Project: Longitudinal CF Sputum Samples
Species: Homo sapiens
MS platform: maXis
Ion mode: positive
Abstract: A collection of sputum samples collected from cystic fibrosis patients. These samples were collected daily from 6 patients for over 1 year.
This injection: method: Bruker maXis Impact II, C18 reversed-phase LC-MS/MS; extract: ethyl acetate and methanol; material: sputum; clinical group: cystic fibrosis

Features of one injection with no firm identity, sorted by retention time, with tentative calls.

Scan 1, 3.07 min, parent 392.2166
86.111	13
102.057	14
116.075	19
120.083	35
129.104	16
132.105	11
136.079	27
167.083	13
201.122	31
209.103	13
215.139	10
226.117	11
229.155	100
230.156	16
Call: Best ion formula, uncertain: C20H30N3O5+. A better scan would help confirm this. Confidence 0.77.
Ranked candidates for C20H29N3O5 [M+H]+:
- Tyr-Pro-Ile, CCC(C)C(NC(=O)C1CCCN1C(=O)C(N)Cc1ccc(O)cc1)C(=O)O: 0.15
- Tyr-Pro-Leu, CC(C)CC(NC(=O)C1CCCN1C(=O)C(N)Cc1ccc(O)cc1)C(=O)O: 0.08
- something else: 0.77
Peaks:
- 229.155 C11H21N2O3+
- 226.117 C10H16N3O3+
- 215.139 C10H19N2O3+
- 201.122 C9H17N2O3+
- 167.083 C13H11+

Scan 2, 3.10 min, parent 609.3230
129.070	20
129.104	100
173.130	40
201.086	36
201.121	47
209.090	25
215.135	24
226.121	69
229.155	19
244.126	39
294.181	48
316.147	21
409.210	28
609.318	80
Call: Ion C28H45N6O9+, likely [M+H]+ of C28H44N6O9; structure open. A better scan would help confirm this. Confidence 0.88.
Ranked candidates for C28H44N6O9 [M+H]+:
- CC(C)CC(NC(=O)C(N)CO)C(=O)NC(CC(=O)O)C(=O)NC(CCCCN)C(=O)NC(Cc1ccccc1)C(=O)O (in silico): 0.05
- CCC(C)C(NC(=O)C(N)CO)C(=O)NC(CC(=O)O)C(=O)NC(CCCCN)C(=O)NC(Cc1ccccc1)C(=O)O (in silico): 0.05
- something else: 0.90
Peaks:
- 609.318 C28H45N6O9+ precursor
- 409.210 C19H29N4O6+
- 294.181 C15H24N3O3+
- 229.155 C11H21N2O3+
- 226.121 C15H16NO+
- 209.090 C10H13N2O3+
- 173.130 C8H17N2O2+
- 129.070 C10H9+

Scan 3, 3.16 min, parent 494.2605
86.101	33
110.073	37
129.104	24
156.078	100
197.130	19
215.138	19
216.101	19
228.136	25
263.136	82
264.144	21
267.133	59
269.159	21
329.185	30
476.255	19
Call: Best ion formula, uncertain: C23H36N5O7+. A better scan would help confirm this. Confidence 0.73.
Peaks:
- 267.133 C13H19N2O4+
- 216.101 C13H14NO2+
- 215.138 C10H19N2O3+

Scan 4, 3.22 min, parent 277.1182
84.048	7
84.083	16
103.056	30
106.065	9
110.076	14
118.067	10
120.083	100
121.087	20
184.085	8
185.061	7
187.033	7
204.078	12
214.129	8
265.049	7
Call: Best ion formula, uncertain: C14H17N2O4+. A better scan would help confirm this. Some main peaks are unassigned, so the spectrum may be mixed.

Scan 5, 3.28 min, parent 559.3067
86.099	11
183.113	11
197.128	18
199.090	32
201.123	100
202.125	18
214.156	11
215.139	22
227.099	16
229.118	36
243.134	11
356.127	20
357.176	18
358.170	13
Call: Best ion formula, uncertain: C24H43N6O9+. A better scan would help confirm this. Confidence 0.72.
Peaks:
- 358.170 C14H24N5O6+
- 227.099 C5H15N4O6+
- 215.139 C10H19N2O3+
- 201.123 C9H17N2O3+
- 197.128 C10H17N2O2+
- 183.113 C9H15N2O2+

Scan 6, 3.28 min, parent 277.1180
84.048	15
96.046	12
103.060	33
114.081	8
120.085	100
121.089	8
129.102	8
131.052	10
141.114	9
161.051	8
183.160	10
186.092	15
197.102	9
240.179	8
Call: Best ion formula, uncertain: C14H17N2O4+. Some main peaks are unassigned, so the spectrum may be mixed.

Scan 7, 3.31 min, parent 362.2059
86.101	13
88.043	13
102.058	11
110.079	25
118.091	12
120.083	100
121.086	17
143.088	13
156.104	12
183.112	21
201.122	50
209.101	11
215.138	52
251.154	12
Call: Ion formula C19H28N3O4+; adduct and structure open. A better scan would help confirm this. Some main peaks are unassigned, so the spectrum may be mixed.

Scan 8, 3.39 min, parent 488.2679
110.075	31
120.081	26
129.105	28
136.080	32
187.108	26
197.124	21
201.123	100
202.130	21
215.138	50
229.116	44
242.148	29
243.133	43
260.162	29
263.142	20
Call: Ion C21H38N5O8+, likely [M+H]+ of C21H37N5O8; structure open. A better scan would help confirm this. Confidence 0.78.
Peaks:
- 243.133 C11H19N2O4+
- 242.148 C11H20N3O3+
- 215.138 C10H19N2O3+
- 202.130 C7H16N5O2+
- 201.123 C9H17N2O3+
- 197.124 C5H17N4O4+
- 187.108 C8H15N2O3+
- 120.081 C8H10N+

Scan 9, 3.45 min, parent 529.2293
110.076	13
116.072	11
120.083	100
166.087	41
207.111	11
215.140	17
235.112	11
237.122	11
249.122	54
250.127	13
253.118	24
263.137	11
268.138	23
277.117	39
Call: Ion C26H33N4O8+, likely [M+H]+ of C26H32N4O8; structure open. Confidence 0.88.
Ranked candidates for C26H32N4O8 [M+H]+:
- NC(Cc1ccccc1)C(=O)NC(CCC(=O)O)C(=O)NC(CO)C(=O)NC(Cc1ccccc1)C(=O)O (in silico): 0.19
- something else: 0.81
Peaks:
- 268.138 C10H22NO7+
- 253.118 C12H17N2O4+
- 249.122 C13H17N2O3+
- 237.122 C12H17N2O3+
- 235.112 C17H15O+
- 207.111 C11H15N2O2+
- 166.087 C9H12NO2+

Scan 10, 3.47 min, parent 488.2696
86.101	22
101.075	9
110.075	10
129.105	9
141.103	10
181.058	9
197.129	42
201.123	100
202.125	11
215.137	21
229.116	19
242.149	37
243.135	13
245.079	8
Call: Ion C21H38N5O8+, likely [M+H]+ of C21H37N5O8; structure open. Confidence 0.88.
Peaks:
- 242.149 C11H20N3O3+
- 215.137 C10H19N2O3+
- 201.123 C9H17N2O3+
- 197.129 C10H17N2O2+
- 141.103 C7H13N2O+

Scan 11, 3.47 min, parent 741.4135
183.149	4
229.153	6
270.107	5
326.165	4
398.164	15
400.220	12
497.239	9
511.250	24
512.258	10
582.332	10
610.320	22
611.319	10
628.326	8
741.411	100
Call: No confident formula. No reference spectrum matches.

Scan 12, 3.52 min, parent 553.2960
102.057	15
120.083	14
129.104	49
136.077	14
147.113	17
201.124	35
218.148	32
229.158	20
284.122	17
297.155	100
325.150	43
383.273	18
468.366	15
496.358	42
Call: Best ion formula, uncertain: C25H41N6O8+. This ion alone may not settle the call. Confidence 0.51.
Peaks:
- 229.158 C16H21O+
- 201.124 C9H17N2O3+
- 147.113 C6H15N2O2+
- 136.077 C8H10NO+

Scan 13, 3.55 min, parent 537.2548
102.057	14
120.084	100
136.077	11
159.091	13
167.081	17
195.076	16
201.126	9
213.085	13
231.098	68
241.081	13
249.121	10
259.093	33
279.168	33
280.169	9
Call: No confident formula. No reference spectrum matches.

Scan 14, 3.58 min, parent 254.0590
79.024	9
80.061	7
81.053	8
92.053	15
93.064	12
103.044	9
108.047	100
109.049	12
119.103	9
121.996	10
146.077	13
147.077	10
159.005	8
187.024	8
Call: Ion C10H12N3O3S+, likely [M+H]+ of C10H11N3O3S; structure open.

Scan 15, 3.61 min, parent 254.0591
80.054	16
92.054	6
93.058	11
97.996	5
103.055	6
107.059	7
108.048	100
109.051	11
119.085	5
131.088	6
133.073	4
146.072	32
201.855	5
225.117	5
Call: Ion C10H12N3O3S+, likely [M+H]+ of C10H11N3O3S; structure open.

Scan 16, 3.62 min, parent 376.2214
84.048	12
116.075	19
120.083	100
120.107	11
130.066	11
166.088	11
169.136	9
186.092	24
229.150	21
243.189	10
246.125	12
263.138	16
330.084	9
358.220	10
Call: Best ion formula, uncertain: C20H30N3O4+. A better scan would help confirm this. Some main peaks are unassigned, so the spectrum may be mixed.

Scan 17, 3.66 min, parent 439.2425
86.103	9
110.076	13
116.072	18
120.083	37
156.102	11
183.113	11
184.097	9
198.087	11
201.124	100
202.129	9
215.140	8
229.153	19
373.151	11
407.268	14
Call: Best ion formula, uncertain: C22H35N2O7+. A better scan would help confirm this. Confidence 0.70.
Peaks:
- 229.153 C11H21N2O3+
- 201.124 C9H17N2O3+
- 184.097 C9H14NO3+
- 183.113 C9H15N2O2+
- 156.102 C8H14NO2+
- 116.072 C5H10NO2+

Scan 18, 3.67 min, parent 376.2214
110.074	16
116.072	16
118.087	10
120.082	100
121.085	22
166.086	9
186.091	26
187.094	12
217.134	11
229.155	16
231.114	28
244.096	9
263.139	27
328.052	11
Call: Best ion formula, uncertain: C20H30N3O4+. A better scan would help confirm this.

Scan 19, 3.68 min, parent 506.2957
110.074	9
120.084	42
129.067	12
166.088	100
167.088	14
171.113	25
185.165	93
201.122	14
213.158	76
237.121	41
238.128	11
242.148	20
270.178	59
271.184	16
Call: Ion C25H40N5O6+, likely [M+H]+ of C25H39N5O6; structure open. Likely class: Polypeptides. Confidence 0.85.
Peaks:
- 242.148 C11H20N3O3+
- 213.158 C11H21N2O2+
- 201.122 C9H17N2O3+
- 185.165 C10H21N2O+
- 171.113 C8H15N2O2+
- 129.067 C5H9N2O2+

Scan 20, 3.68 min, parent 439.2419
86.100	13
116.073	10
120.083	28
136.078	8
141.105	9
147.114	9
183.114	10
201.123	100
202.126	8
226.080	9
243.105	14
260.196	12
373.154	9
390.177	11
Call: Best ion formula, uncertain: C22H35N2O7+. A better scan would help confirm this. Confidence 0.75.
Peaks:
- 201.123 C9H17N2O3+
- 183.114 C9H15N2O2+
- 147.114 C6H15N2O2+

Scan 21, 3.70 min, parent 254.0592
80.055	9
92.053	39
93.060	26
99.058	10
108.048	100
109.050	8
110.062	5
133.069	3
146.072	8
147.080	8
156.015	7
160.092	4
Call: Ion C10H12N3O3S+, likely [M+H]+ of C10H11N3O3S; structure open.

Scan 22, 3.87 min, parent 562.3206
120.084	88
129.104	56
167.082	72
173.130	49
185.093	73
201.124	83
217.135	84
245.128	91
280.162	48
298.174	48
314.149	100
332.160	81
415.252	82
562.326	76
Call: Ion C28H44N5O7+, likely [M+H]+ of C28H43N5O7; structure open. Likely class: Polypeptides. A better scan would help confirm this. Confidence 0.86.
Peaks:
- 562.326 C28H44N5O7+ precursor
- 332.160 C17H22N3O4+
- 245.128 C14H17N2O2+
- 217.135 C13H17N2O+
- 201.124 C9H17N2O3+
- 185.093 C8H13N2O3+
- 173.130 C8H17N2O2+
- 167.082 C8H11N2O2+
- 129.104 C6H13N2O+

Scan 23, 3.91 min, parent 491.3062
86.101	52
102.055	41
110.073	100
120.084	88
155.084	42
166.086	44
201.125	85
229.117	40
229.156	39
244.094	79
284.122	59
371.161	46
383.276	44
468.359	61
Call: By mass alone: 102.055 C4H8NO2+. No confident formula. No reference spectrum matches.

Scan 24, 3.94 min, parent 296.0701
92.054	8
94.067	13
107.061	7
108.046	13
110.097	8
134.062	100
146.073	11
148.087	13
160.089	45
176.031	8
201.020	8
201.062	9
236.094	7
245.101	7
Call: Ion formula C12H14N3O4S+; adduct and structure open.

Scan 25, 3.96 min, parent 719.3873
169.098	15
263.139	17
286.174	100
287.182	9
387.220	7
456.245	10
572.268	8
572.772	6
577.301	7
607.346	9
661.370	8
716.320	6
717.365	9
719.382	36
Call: Best ion formula, uncertain: C34H52N7O10+. The selected precursor is its M+1 isotope peak. Confidence 0.56.

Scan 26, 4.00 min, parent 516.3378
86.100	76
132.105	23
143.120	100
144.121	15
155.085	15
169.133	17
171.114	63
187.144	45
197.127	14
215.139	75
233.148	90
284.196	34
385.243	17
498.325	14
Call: Ion C24H46N5O7+, likely [M+H]+ of C24H45N5O7; structure open. Likely class: Carboxylic acids and derivatives. Confidence 0.95.
Peaks:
- 498.325 C24H44N5O6+ (H2O lost)
- 284.196 C14H26N3O3+
- 233.148 C10H21N2O4+
- 215.139 C10H19N2O3+
- 197.127 C10H17N2O2+
- 187.144 C9H19N2O2+
- 171.114 C8H15N2O2+
- 169.133 C9H17N2O+
- 155.085 C12H11+

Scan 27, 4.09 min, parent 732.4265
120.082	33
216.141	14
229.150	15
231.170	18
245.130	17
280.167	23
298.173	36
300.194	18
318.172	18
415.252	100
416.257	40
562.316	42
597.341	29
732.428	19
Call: Ion C36H58N7O9+, likely [M+H]+ of C36H57N7O9; structure open. A better scan would help confirm this. Confidence 0.86.
Peaks:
- 732.428 C36H58N7O9+ precursor
- 231.170 C11H23N2O3+
- 120.082 C8H10N+

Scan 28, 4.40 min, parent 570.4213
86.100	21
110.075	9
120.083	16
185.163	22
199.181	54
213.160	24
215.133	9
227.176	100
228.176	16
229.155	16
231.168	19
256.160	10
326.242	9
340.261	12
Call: Best ion formula, uncertain: C29H56N5O6+. Confidence 0.55.
Ranked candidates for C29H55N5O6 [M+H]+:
- CCC(C)C(N)C(=O)NC(C(=O)NC(C(=O)NC(C(=O)NC(C(=O)O)C(C)CC)C(C)CC)C(C)CC)C(C)C: 0.09
- CC(C)CC(N)C(=O)NC(C(=O)NC(CC(C)C)C(=O)NC(CC(C)C)C(=O)NC(CC(C)C)C(=O)O)C(C)C: 0.08
- CCC(C)C(N)C(=O)NC(C(=O)NC(C(=O)NC(C(=O)NC(C(=O)O)C(C)C)C(C)CC)C(C)CC)C(C)CC: 0.06
- CCC(C)C(NC(=O)C(N)CC(C)C)C(=O)NC(C(=O)NC(C(=O)NC(C(=O)O)C(C)C)C(C)CC)C(C)CC (in silico): 0.03
- something else: 0.74
Peaks:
- 340.261 C18H34N3O3+
- 256.160 C7H22N5O5+
- 231.168 C11H23N2O3+
- 229.155 C11H21N2O3+
- 227.176 C12H23N2O2+
- 213.160 C11H21N2O2+
- 199.181 C11H23N2O+
- 185.163 C10H21N2O+

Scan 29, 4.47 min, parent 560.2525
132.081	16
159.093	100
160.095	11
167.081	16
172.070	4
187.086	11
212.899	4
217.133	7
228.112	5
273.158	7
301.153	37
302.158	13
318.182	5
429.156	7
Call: Ion C27H38N5O6S+, likely [M+H]+ of C27H37N5O6S; structure open. A better scan would help confirm this. Confidence 0.70.
Peaks:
- 429.156 C21H25N4O4S+
- 217.133 C13H17N2O+
- 187.086 C11H11N2O+
- 172.070 C6H10N3O3+
- 167.081 C8H11N2O2+
- 132.081 C9H10N+
